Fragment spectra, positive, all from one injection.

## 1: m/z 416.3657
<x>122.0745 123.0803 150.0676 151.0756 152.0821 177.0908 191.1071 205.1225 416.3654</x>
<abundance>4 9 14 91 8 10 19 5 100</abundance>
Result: Small ions: 152.0821 C7H10N3O+. Tentative formulas, best first: C24H51NO2P+ (73% of fragment height). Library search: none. Eluted at 8.9 min.

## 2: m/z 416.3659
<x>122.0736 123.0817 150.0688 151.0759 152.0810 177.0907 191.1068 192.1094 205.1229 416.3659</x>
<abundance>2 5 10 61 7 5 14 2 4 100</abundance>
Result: Tentative formulas, best first: C24H51NO2P+ (56% of fragment height). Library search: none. Eluted at 8.9 min.

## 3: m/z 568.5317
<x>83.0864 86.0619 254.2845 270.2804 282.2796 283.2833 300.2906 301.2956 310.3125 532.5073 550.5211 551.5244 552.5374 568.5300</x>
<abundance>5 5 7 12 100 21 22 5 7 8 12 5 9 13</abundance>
<ann>"C6H11+" "" "C17H36N+" "C17H36NO+" "C18H36NO+" "" "C18H38NO2+" "" "C20H40NO+" "" "C35H68NO3+ (H2O lost)" "" "" "C35H70NO4+ precursor"</ann>
Result: Ion C35H70NO4+, likely [M+H]+ of C35H69NO4; structure open. (p = 0.89). Eluted at 8.9 min.

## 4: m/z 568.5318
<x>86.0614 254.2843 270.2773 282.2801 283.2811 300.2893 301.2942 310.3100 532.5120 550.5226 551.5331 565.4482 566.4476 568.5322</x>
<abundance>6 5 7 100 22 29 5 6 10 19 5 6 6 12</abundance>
<ann>"" "C17H36N+" "" "C18H36NO+" "" "" "" "" "C35H66NO2+ (2 H2O lost)" "C35H68NO3+ (H2O lost)" "" "" "" "C35H70NO4+ precursor"</ann>
Result: Ion C35H70NO4+, likely [M+H]+ of C35H69NO4; structure open. This scan alone may not settle the call. (p = 0.85). Eluted at 9.0 min.

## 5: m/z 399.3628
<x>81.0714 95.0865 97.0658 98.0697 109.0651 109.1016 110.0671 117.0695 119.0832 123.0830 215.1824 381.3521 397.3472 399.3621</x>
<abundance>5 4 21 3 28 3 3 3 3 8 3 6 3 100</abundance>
<ann>"" "C7H11+" "C6H9O+" "" "C7H9O+" "C8H13+" "" "C9H9+" "" "" "" "C28H45+ (H2O lost)" "" "C28H47O+ precursor"</ann>
Result: [M+H]+ of C28H46O; best candidate, uncertain: campest-4-en-3-one, CC(C)C(C)CCC(C)C1CCC2C3CCC4=CC(=O)CCC4(C)C3CCC12C. Likely class: Steroids and steroid derivatives. (p = 0.65). Eluted at 9.0 min.
Chance of each structure for C28H46O [M+H]+: campest-4-en-3-one, CC(C)C(C)CCC(C)C1CCC2C3CCC4=CC(=O)CCC4(C)C3CCC12C 65%; CCC(C)CCCC(C)C1CCC2C3CCC4=CC(=O)CCC4(C)C3CCC12C 3%; none of these 32%

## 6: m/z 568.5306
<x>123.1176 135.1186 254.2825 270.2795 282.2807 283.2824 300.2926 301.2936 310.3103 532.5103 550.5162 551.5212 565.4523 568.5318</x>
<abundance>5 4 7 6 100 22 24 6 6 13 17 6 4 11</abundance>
<ann>"C9H15+" "" "" "C17H36NO+" "C18H36NO+" "" "" "" "C20H40NO+" "C35H66NO2+ (2 H2O lost)" "" "" "" "C35H70NO4+ precursor"</ann>
Result: Ion C35H70NO4+, likely [M+H]+ of C35H69NO4; structure open. This scan alone may not settle the call. (p = 0.85). Eluted at 9.0 min.

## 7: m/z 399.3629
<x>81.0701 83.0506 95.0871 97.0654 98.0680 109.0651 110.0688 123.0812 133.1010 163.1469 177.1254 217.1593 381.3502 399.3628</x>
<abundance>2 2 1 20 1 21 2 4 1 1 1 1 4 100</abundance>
<ann>"C6H9+" "" "" "C6H9O+" "" "C7H9O+" "" "C8H11O+" "C10H13+" "" "" "C15H21O+" "" "C28H47O+ precursor"</ann>
Result: [M+H]+ of C28H46O; best candidate, uncertain: campest-4-en-3-one, CC(C)C(C)CCC(C)C1CCC2C3CCC4=CC(=O)CCC4(C)C3CCC12C. Likely class: Steroids and steroid derivatives. (p = 0.69). Eluted at 9.0 min.
Chance of each structure for C28H46O [M+H]+: campest-4-en-3-one, CC(C)C(C)CCC(C)C1CCC2C3CCC4=CC(=O)CCC4(C)C3CCC12C 69%; CCC(C)CCCC(C)C1CCC2C3CCC4=CC(=O)CCC4(C)C3CCC12C 3%; none of these 28%

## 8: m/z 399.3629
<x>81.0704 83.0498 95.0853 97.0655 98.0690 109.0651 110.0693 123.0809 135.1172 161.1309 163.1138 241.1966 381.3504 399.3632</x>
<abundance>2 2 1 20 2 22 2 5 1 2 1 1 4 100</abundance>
<ann>"C6H9+" "C5H7O+" "C7H11+" "C6H9O+" "" "C7H9O+" "" "C8H11O+" "C10H15+" "" "" "C18H25+" "" "C28H47O+ precursor"</ann>
Result: [M+H]+ of C28H46O; best candidate, uncertain: campest-4-en-3-one, CC(C)C(C)CCC(C)C1CCC2C3CCC4=CC(=O)CCC4(C)C3CCC12C. Likely class: Steroids and steroid derivatives. (p = 0.68). Eluted at 9.0 min.
Chance of each structure for C28H46O [M+H]+: campest-4-en-3-one, CC(C)C(C)CCC(C)C1CCC2C3CCC4=CC(=O)CCC4(C)C3CCC12C 68%; CCC(C)CCCC(C)C1CCC2C3CCC4=CC(=O)CCC4(C)C3CCC12C 3%; none of these 29%

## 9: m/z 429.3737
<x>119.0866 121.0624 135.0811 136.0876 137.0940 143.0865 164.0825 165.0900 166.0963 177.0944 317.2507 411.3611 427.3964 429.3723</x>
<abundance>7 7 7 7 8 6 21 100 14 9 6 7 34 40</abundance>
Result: Composition C29H49O2+; not identified further. Eluted at 9.2 min.

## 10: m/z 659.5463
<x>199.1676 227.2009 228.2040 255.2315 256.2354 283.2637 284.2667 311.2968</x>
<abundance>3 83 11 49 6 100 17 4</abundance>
<ann>"" "C14H27O2+" "" "" "" "C18H35O2+" "" "C20H39O2+"</ann>
Result: [M+H]+ of C38H74O8; probably CCCCCCCCCCCCCCCC(=O)OCCOCCOCCOCCOCCOC(=O)CCCCCCCCCCC or a near isomer. (p = 0.72). Eluted at 9.2 min.

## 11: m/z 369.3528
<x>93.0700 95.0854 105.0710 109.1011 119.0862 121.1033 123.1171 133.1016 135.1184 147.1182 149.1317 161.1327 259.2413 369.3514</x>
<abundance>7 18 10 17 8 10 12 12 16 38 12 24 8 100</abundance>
<ann>"C7H9+" "C7H11+" "C8H9+" "C8H13+" "C9H11+" "" "C9H15+" "C10H13+" "" "C11H15+" "" "C12H17+" "" "C27H45+ precursor"</ann>
Result: Tentatively 5-beta-cholestan-3-beta,6-beta-diol, CC(C)CCCC(C)C1CCC2C3CC(O)C4CC(O)CCC4(C)C3CCC12C or a related isomer (C27H48O2, [M+H-2H2O]+). Likely class: Steroids and steroid derivatives. (p = 0.67). Eluted at 9.2 min.
Chance of each structure: Cholesterol, CC(C)CCCC(C)C1CCC2C3CC=C4CC(O)CCC4(C)C3CCC12C as [M+H-H2O]+ 30%; 5-beta-cholestan-3-beta,6-beta-diol, CC(C)CCCC(C)C1CCC2C3CC(O)C4CC(O)CCC4(C)C3CCC12C as [M+H-2H2O]+ 5%; none of these 65%

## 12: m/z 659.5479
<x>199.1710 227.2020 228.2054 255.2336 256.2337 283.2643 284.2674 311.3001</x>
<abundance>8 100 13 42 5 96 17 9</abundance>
<ann>"" "C14H27O2+" "" "C16H31O2+" "" "C18H35O2+" "" ""</ann>
Result: [M+H]+ of C38H74O8; probably CCCCCCCCCCCCCCCC(=O)OCCOCCOCCOCCOCCOC(=O)CCCCCCCCCCC or a near isomer. (p = 0.72). Eluted at 9.2 min.

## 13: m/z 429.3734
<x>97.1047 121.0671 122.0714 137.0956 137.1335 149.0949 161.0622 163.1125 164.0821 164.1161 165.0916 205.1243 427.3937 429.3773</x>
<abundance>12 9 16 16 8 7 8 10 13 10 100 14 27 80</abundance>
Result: Small ions: 163.1125 C11H15O+, 137.1335 C10H17+, 122.0714 C6H8N3+. Tentative formulas, best first: C29H49O2+ (30% of fragment height). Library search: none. Eluted at 9.2 min.

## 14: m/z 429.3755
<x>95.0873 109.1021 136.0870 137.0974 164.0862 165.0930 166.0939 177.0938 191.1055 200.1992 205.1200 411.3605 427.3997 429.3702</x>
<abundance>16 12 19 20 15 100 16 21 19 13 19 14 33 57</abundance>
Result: Small ions: 136.0870 C7H10N3+, 109.1021 C8H13+. Formula: undetermined. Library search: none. Eluted at 9.2 min.

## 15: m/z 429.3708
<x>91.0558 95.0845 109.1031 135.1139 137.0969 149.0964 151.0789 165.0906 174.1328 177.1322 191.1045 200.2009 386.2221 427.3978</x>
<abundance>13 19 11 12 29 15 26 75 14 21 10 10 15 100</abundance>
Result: Small ions: 149.0964 C10H13O+, 137.0969 C9H13O+. Formula: undetermined. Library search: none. Eluted at 9.2 min.

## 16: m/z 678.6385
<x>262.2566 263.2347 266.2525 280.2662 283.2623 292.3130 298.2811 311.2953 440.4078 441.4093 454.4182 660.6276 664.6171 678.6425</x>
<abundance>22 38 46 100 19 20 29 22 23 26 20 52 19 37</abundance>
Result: Losses from the precursor: H2O to 660.6276. Formula: undetermined. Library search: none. Eluted at 9.2 min.

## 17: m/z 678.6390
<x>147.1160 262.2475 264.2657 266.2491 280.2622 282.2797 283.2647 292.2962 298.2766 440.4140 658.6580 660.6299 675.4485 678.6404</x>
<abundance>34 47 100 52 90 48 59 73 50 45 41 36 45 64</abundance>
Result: Losses from the precursor: H2O to 660.6299. Formula: undetermined. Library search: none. Eluted at 9.3 min.

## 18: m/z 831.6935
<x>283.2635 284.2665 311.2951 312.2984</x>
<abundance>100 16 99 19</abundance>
<ann>"C18H35O2+" "" "C20H39O2+" ""</ann>
Result: Best ion formula, uncertain: C48H95O10+. This ion alone may not settle the call. (p = 0.57). Eluted at 9.3 min.

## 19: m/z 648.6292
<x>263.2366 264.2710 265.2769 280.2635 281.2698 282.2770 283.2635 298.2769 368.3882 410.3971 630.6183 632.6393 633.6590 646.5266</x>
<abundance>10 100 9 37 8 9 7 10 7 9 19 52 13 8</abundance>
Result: Composition C42H82NO3+; not identified further. Eluted at 9.4 min.

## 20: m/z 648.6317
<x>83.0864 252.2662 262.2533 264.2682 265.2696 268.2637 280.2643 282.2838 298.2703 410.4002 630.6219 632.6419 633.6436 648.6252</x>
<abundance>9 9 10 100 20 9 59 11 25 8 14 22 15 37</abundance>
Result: Composition C42H82NO3+; not identified further. Eluted at 9.4 min.

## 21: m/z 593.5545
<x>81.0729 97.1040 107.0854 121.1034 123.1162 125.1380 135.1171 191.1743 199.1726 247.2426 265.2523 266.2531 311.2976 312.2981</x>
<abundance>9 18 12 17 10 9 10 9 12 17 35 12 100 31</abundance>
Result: Composition C38H73O4+; not identified further. This scan alone may not settle the call. Much of the strong signal is not assigned to this ion. Eluted at 9.4 min.

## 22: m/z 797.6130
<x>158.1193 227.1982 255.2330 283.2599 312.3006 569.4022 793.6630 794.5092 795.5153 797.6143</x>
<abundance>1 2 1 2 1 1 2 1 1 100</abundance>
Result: Best ion formula, uncertain: C44H86NaO10+. This ion alone may not settle the call. Eluted at 9.4 min.

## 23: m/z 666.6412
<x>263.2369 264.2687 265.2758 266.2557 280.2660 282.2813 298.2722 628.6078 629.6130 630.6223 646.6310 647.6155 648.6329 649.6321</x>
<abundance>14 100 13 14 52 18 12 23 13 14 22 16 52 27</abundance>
<ann>"C18H31O+" "C18H34N+" "" "" "" "C18H36NO+" "" "" "C42H79NO2+•" "C42H80NO2+ (2 H2O lost)" "" "" "C42H82NO3+ (H2O lost)" ""</ann>
Result: Probably Cer 42:1;O3, C42H83NO4, as [M+H]+. (p = 0.75). Eluted at 9.4 min.

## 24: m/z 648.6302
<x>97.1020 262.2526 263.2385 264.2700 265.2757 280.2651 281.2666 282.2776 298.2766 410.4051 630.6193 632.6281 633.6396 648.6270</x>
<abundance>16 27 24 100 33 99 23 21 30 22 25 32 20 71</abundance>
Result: Losses from the precursor: H2O to 630.6193. Small ions: 97.1020 C7H13+. Formula: undetermined. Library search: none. Eluted at 9.4 min.

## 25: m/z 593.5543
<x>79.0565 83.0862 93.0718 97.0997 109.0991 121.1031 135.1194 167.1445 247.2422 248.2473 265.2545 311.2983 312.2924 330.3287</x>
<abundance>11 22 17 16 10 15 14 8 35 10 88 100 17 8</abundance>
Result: Best ion formula, uncertain: C38H73O4+. This spectrum alone may not be enough to confirm it. Eluted at 9.4 min.

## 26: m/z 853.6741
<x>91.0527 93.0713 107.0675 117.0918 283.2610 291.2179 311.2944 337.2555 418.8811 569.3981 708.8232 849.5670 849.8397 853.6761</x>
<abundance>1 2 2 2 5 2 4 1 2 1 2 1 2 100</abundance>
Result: Composition C48H94NaO10+; not identified further. This ion alone may not settle the call. Eluted at 9.4 min.

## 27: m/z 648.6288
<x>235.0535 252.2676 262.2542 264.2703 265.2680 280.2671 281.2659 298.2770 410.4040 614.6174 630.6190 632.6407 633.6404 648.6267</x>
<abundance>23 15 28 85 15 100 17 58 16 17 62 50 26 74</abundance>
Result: Losses from the precursor: H2O to 630.6190. Formula: undetermined. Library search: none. Eluted at 9.5 min.

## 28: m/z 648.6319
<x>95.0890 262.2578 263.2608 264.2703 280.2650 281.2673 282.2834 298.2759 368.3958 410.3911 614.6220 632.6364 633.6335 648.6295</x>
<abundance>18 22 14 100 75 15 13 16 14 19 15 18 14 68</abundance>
<ann>"" "" "" "C18H34N+" "C18H34NO+" "" "" "C18H36NO2+" "" "" "" "" "" "C42H82NO3+ precursor"</ann>
Result: Composition C42H82NO3+; not identified further. Likely class: Sphingolipids. (p = 0.92). Eluted at 9.5 min.

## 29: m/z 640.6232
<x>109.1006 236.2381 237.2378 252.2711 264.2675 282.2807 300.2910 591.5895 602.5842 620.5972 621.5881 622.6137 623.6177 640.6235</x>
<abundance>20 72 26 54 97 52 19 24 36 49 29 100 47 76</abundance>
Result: Best ion formula, uncertain: C40H82NO4+. This scan alone may not settle the call. Eluted at 9.5 min.

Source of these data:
Source: Homo sapiens
MS platform: maXis
Material: feces (swab extract)
Extract: 90% ethanol
Project: AMG 500 09202016
